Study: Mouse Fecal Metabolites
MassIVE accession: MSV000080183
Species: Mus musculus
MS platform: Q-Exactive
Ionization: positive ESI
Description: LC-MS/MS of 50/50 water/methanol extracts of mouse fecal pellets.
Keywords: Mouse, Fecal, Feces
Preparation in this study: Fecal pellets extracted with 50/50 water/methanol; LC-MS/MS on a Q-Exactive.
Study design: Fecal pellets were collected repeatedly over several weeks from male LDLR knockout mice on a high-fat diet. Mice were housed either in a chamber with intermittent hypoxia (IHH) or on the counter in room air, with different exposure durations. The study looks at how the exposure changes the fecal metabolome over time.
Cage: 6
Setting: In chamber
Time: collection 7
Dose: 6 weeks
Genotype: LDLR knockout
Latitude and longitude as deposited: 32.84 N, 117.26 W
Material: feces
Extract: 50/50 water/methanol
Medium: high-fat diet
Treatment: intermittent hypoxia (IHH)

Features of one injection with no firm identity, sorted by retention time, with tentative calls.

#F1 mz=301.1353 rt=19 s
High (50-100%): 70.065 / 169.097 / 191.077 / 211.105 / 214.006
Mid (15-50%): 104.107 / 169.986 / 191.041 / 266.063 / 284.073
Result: Small ions: 104.107 C5H14NO+, 70.065 C4H8N+. Formula: undetermined. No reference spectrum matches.

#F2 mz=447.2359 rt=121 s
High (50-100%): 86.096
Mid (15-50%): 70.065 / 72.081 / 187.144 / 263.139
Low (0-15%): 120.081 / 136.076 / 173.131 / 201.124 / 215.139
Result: Small ions: 120.081 C8H10N+, 86.096 C5H12N+, 72.081 C4H10N+, 70.065 C4H8N+. Formula: undetermined. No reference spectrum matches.

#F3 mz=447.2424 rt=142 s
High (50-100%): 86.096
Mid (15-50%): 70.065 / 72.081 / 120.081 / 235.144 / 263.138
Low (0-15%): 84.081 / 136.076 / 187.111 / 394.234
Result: Small ions: 120.081 C8H10N+, 86.096 C5H12N+, 84.081 C5H10N+, 72.081 C4H10N+, 70.065 C4H8N+. Formula: undetermined. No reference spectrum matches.
